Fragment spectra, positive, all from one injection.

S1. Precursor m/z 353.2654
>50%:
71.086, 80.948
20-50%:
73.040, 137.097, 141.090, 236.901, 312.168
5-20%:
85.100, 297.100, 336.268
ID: Small ions: 137.097 C9H13O+, 85.100 C6H13+, 73.040 C2H5N2O+, 71.086 C5H11+. Formula: undetermined. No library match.

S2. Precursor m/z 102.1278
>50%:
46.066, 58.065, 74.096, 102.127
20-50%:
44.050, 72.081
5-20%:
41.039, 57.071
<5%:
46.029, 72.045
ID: [M+H]+ of C6H15N, probably Triethylamine, CCN(CC)CC.
Ranked candidates for C6H15N [M+H]+: Triethylamine, CCN(CC)CC, p=0.80; not listed, p=0.20
Peaks: 41.039: C3H5+ (loss of C3H11N); 44.050: C2H6N+ (loss of C4H10); 46.066: C2H8N+ (loss of C4H8); 57.071: C4H9+ (loss of C2H7N); 58.065: C3H8N+ (loss of C3H8); 72.081: C4H10N+ (loss of C2H6); 74.096: C4H12N+ (loss of C2H4); 102.127: C6H16N+ precursor

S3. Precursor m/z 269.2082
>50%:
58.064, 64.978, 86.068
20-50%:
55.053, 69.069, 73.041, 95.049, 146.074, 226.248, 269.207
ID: Small ions: 69.069 C5H9+, 55.053 C4H7+. Formula: undetermined. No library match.

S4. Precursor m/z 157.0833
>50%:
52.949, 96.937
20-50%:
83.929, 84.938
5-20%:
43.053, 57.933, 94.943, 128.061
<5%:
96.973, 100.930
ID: Reads as inorganic or metal-containing ion.

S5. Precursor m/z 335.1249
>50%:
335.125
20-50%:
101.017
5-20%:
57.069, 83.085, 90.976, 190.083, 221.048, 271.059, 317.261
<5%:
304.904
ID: Small ions: 83.085 C6H11+, 57.069 C4H9+. Tentative formulas, best first: C17H23N2OS2+ (55% of fragment height). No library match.

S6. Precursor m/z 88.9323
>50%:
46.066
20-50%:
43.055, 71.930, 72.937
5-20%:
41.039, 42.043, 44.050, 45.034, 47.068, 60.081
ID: Reads as iron adduct ion (FeHO2+).

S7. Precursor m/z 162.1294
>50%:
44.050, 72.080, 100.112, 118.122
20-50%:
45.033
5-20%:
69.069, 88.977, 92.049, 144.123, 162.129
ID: Small ions: 100.112 C6H14N+, 72.080 C4H10N+, 44.050 C2H6N+. Formula: undetermined. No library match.

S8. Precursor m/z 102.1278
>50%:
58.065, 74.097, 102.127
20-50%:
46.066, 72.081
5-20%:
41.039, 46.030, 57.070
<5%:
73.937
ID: [M+H]+ of C6H15N, probably Triethylamine, CCN(CC)CC.
Ranked candidates for C6H15N [M+H]+: Triethylamine, CCN(CC)CC, p=0.80; not listed, p=0.20
Peaks: 41.039: C3H5+ (loss of C3H11N); 46.066: C2H8N+ (loss of C4H8); 57.070: C4H9+ (loss of C2H7N); 58.065: C3H8N+ (loss of C3H8); 72.081: C4H10N+ (loss of C2H6); 74.097: C4H12N+ (loss of C2H4); 102.127: C6H16N+ precursor

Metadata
Organism: Homo sapiens
Mass spectrometer: 6545 Q-TOF LC/MS
Study: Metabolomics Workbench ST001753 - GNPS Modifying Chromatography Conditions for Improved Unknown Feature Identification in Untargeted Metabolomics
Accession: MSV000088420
